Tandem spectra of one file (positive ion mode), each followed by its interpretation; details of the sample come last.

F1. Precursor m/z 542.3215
(542.3229,100) <C28H49NO7P+ precursor>;
(483.2484,38) <C25H40O7P+ loss of C3H9N>;
(518.3239,25);
(459.2502,11) <C23H40O7P+ loss of C5H9N>;
(313.2746,5) <C19H37O3+>;
(104.1074,4) <C5H14NO+>;
(146.9815,3);
(497.3414,2);
(337.2724,2) <C21H37O3+>;
(540.5966,1)
Annotation: A weak lead: LPC 20:5, C28H48NO7P, [M+H]+. It comes off at 1.4 min.

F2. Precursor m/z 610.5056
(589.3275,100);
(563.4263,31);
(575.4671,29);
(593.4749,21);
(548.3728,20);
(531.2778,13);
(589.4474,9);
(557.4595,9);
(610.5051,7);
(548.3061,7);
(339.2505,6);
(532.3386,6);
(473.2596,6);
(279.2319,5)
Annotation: Best ion formula, uncertain: C36H68NO6+. Some main peaks are unassigned, so the spectrum may be mixed. It comes off at 2.0 min.

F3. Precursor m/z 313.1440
(149.0223,100) <C8H5O3+>;
(91.0546,60) <C7H7+>;
(274.2733,58);
(295.1962,27);
(205.0848,18) <C12H13O3+>;
(274.1653,8);
(296.2102,7);
(295.2188,6);
(204.1096,6);
(133.0630,5);
(295.2757,5);
(277.2131,5);
(175.1491,5);
(65.0388,4) <C5H5+>
Annotation: Likely Benzyl butyl phthalate, CCCCOC(=O)c1ccccc1C(=O)OCc1ccccc1 or a close isomer (C19H20O4, [M+H]+). It comes off at 2.3 min.
Chance of each structure for C19H20O4 [M+H]+: Benzyl butyl phthalate, CCCCOC(=O)c1ccccc1C(=O)OCc1ccccc1 (74%); something else (26%)

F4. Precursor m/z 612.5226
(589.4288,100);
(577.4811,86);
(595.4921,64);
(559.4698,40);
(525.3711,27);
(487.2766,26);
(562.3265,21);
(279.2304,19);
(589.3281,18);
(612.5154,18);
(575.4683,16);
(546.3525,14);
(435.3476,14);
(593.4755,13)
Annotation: Best ion formula, uncertain: C36H70NO6+. A better scan would help confirm this. It comes off at 2.3 min.

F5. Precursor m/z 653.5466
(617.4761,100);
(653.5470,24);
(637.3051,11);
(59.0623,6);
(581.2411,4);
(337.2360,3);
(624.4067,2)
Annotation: Best ion formula, uncertain: C38H73N2O6+. This ion alone may not settle the call. Some main peaks are unassigned, so the spectrum may be mixed. It comes off at 2.5 min.

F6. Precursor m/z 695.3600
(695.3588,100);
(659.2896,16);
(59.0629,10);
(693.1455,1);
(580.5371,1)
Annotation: Best ion formula, uncertain: C35H57N2O8P2+. This ion alone may not settle the call. It comes off at 2.5 min.

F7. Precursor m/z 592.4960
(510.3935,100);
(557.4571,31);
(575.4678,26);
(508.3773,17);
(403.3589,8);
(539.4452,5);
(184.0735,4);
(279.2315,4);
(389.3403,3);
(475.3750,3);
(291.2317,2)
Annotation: Best ion formula, uncertain: C36H66NO5+. A better scan would help confirm this. Some main peaks are unassigned, so the spectrum may be mixed. It comes off at 2.7 min.

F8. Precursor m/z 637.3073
(637.3062,100) <C33H51O8P2+ precursor>;
(581.2435,43) <C29H43O8P2+ loss of C4H8>;
(525.1813,13) <C25H35O8P2+>;
(393.0865,4) <C15H23O8P2+>;
(337.0247,4);
(557.4561,3);
(510.3886,3);
(469.1183,2) <C21H27O8P2+>;
(575.4646,2);
(592.4807,1)
Annotation: Best ion formula, uncertain: C33H51O8P2+. This ion alone may not settle the call. It comes off at 2.7 min.

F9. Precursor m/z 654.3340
(637.3068,100) <C33H51O8P2+ loss of NH3>;
(581.2441,58) <C29H43O8P2+ loss of C4H11N>;
(654.3341,30) <C33H54NO8P2+ precursor>;
(525.1823,17) <C25H35O8P2+>;
(393.0878,5) <C15H23O8P2+>;
(337.0245,3);
(469.1195,3)
Annotation: [M+NH4]+ of C33H50O8P2; best candidate, uncertain: CC(C)(C)c1ccc(OP2(=O)OCC3(CO2)COP(=O)(Oc2ccc(C(C)(C)C)cc2C(C)(C)C)OC3)c(C(C)(C)C)c1. It comes off at 2.7 min.
Chance of each structure for C33H50O8P2 [M+NH4]+: CC(C)(C)c1ccc(OP2(=O)OCC3(CO2)COP(=O)(Oc2ccc(C(C)(C)C)cc2C(C)(C)C)OC3)c(C(C)(C)C)c1 (63%); something else (37%)

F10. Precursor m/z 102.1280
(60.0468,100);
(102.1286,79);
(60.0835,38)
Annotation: Best ion formula, uncertain: C6H16N+. Some main peaks are unassigned, so the spectrum may be mixed. It comes off at 2.8 min.

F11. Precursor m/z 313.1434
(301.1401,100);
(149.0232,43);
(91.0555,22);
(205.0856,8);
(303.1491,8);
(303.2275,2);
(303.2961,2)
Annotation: Best ion formula, uncertain: C19H21O4+. A better scan would help confirm this. Some main peaks are unassigned, so the spectrum may be mixed. It comes off at 2.8 min.

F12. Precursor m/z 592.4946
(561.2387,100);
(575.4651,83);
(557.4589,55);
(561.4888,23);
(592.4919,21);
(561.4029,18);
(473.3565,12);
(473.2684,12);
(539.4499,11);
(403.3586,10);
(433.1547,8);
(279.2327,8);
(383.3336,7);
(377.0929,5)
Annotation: Best ion formula, uncertain: C36H66NO5+. It comes off at 2.9 min.

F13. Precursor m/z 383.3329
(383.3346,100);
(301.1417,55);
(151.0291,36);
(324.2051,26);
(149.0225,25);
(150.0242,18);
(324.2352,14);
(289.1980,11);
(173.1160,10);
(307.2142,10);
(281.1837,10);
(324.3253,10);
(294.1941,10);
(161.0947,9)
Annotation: Unknown. It comes off at 3.0 min.

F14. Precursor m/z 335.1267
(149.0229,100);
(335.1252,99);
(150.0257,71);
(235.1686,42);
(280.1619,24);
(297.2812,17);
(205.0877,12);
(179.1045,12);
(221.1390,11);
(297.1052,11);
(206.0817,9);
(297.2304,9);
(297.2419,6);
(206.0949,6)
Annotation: Composition C19H20NaO4+; not identified further. This ion alone may not settle the call. It comes off at 3.1 min.

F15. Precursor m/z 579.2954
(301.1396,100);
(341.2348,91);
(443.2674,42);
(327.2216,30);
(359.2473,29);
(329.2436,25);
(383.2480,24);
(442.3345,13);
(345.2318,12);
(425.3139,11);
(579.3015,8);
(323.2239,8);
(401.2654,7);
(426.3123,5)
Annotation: Best ion formula, uncertain: C32H44NaO8+. A better scan would help confirm this. It comes off at 3.2 min.

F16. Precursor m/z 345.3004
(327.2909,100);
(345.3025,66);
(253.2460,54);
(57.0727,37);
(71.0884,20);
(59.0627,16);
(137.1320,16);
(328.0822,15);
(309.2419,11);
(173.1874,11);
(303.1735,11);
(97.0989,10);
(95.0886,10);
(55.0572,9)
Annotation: Small ions: 137.1320 C10H17+. It comes off at 3.2 min.

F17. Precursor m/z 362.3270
(327.2885,100) <C20H39O3+ loss of H2O + NH3>;
(345.2999,54) <C20H41O4+ loss of NH3>;
(253.2525,25) <C17H33O+>;
(362.3264,11) <C20H44NO4+ precursor>;
(271.2629,5) <C17H35O2+ loss of C3H9NO2>;
(57.0717,4);
(328.0804,3);
(71.0868,3);
(123.1159,3)
Annotation: Likely the lipid MG 17:0 (C20H40O4, [M+NH4]+). It comes off at 3.2 min.

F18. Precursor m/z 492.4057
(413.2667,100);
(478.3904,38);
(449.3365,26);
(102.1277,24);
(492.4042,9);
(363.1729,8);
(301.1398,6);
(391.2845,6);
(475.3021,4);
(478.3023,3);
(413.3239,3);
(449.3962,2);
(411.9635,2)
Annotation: Best ion formula, uncertain: C30H54NO4+. A better scan would help confirm this. Some main peaks are unassigned, so the spectrum may be mixed. It comes off at 3.4 min.

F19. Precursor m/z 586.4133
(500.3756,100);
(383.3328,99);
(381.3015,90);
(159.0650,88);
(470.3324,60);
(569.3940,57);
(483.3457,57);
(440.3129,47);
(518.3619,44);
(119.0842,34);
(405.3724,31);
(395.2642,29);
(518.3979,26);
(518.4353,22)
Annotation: Precursor loses C8H13NO5 to 383.3328. It comes off at 3.4 min.

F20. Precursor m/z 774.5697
(756.5541,100) <C42H79NO8P+ loss of H2O>;
(590.4539,83) <C32H65NO6P+>;
(581.4524,41) <C31H66O7P+>;
(184.0721,32) <C5H15NO4P+>;
(774.5665,29) <C42H81NO9P+ precursor>;
(526.4398,4)
Annotation: Likely the lipid PC 34:2;O (C42H80NO9P, [M+H]+). It comes off at 4.0 min.

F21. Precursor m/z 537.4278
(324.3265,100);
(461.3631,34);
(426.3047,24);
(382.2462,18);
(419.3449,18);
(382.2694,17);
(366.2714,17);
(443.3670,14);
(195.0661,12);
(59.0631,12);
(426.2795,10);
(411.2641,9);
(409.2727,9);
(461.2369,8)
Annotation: Candidate ion formulas, none certain: C31H57N2O5+ (score 0.14, explains 49%). It comes off at 4.4 min.

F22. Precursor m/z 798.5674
(780.5554,100) <C44H79NO8P+ loss of H2O>;
(798.5655,67) <C44H81NO9P+ precursor>;
(184.0723,25) <C5H15NO4P+>;
(796.5466,22);
(391.2838,15) <C24H39O4+>;
(778.5394,3);
(149.0224,2)
Annotation: C44H81NO9P+; most likely C44H80NO9P as [M+H]+. No structure assigned. Likely class: Glycerophospholipids. It comes off at 4.5 min.

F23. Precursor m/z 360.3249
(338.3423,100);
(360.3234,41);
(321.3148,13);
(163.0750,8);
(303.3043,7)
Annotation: Best ion formula, uncertain: C22H43NNaO+. Some main peaks are unassigned, so the spectrum may be mixed. It comes off at 4.5 min.

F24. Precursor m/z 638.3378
(621.3102,100) <C33H51O7P2+ loss of NH3>;
(565.2473,74) <C29H43O7P2+ loss of C4H11N>;
(509.1847,68) <C25H35O7P2+>;
(623.1279,29);
(335.1766,27) <C19H28O3P+>;
(453.1222,24) <C21H27O7P2+>;
(271.2050,19) <C19H27O+>;
(279.1138,17) <C15H20O3P+>;
(622.3666,16);
(622.7471,15);
(638.3378,13) <C33H54NO7P2+ precursor>;
(223.0509,12) <C11H12O3P+>;
(623.3197,11);
(215.1424,10) <C15H19O+>
Annotation: Best ion formula, uncertain: C33H54NO7P2+. It comes off at 4.7 min.
Chance of each structure for C33H50O7P2 [M+NH4]+: CC(C)(C)c1ccc(OP2OCC3(CO2)COP(=O)(Oc2ccc(C(C)(C)C)cc2C(C)(C)C)OC3)c(C(C)(C)C)c1 (39%); something else (61%)

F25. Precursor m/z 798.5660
(798.5681,100) <C44H81NO9P+ precursor>;
(780.5571,93) <C44H79NO8P+ loss of H2O>;
(184.0731,30) <C5H15NO4P+>;
(722.4286,26);
(687.5436,11);
(391.2841,8) <C24H39O4+>;
(579.5372,4);
(694.3990,3);
(621.3098,2)
Annotation: C44H81NO9P+; most likely C44H80NO9P as [M+H]+. No structure assigned. It comes off at 4.9 min.

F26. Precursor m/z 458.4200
(458.4202,100) <C27H56NO4+ precursor>;
(354.3728,34) <C23H48NO+>;
(446.3755,24);
(428.3912,21);
(174.1477,18) <C9H20NO2+>;
(165.0907,11) <C10H13O2+>;
(325.3080,9) <C21H41O2+>;
(446.4055,7);
(415.2756,6);
(156.1383,5) <C9H18NO+>;
(354.2483,4);
(429.3722,3);
(337.2209,3);
(308.3032,3)
Annotation: Best ion formula, uncertain: C27H56NO4+. It comes off at 5.0 min.

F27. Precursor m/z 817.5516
(817.5505,100) <C48H73N4O7+ precursor>;
(219.1746,63) <C15H23O+>;
(564.3453,56) <C33H46N3O5+>;
(782.5120,28) <C48H68N3O6+ loss of H2O + NH3>;
(632.3351,26) <C36H46N3O7+>;
(688.3978,24) <C40H54N3O7+>;
(346.1770,15);
(217.1587,12) <C15H21O+>;
(704.5195,10);
(744.4545,9) <C44H62N3O7+ loss of C4H11N>;
(260.1645,5) <C16H22NO2+>;
(762.5764,4);
(762.4979,2);
(163.1113,2)
Annotation: C48H73N4O7+; most likely C48H69N3O7 as [M+NH4]+. No structure assigned. Likely class: Benzene and substituted derivatives. It comes off at 5.3 min.
Chance of each structure for C48H69N3O7 [M+NH4]+: CC(C)(C)c1cc(Cn2c(=O)n(Cc3cc(C(C)(C)C)c(O)c(C(C)(C)C)c3)c(=O)n(C(O)c3cc(C(C)(C)C)c(O)c(C(C)(C)C)c3)c2=O)cc(C(C)(C)C)c1O (in silico) (12%); CC(C)(C)c1cc(Cn2c(=O)n(Cc3cc(C(C)(C)C)c(O)c(C(C)(C)C)c3)c(=O)n(Cc3cc(C(C)(C)C)c(O)c(C(C)(C)CO)c3)c2=O)cc(C(C)(C)C)c1O (in silico) (4%); something else (84%)

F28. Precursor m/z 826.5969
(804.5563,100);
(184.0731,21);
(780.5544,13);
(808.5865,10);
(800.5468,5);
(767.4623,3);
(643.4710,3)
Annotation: Precursor loses H2O to 808.5865, C2H6O to 780.5544. It comes off at 5.4 min.

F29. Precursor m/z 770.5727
(770.5670,100) <C43H81NO8P+ precursor>;
(751.5748,21);
(184.0724,18) <C5H15NO4P+>;
(692.4991,7) <C40H71NO6P+ loss of C3H10O2>;
(568.5057,5);
(736.5722,1);
(711.4374,1);
(738.5538,1);
(768.1165,1);
(732.5572,1)
Annotation: Best ion formula, uncertain: C43H81NO8P+. It comes off at 6.0 min.

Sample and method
Run type: pooled QC
Method: QTOF positive mode
Project: Metabolomics Workbench ST000681 - GNPS - Retinal tissue knockout to study efflux of cholesterol (AGCA1/G1 double KO - TY and LysM cre)
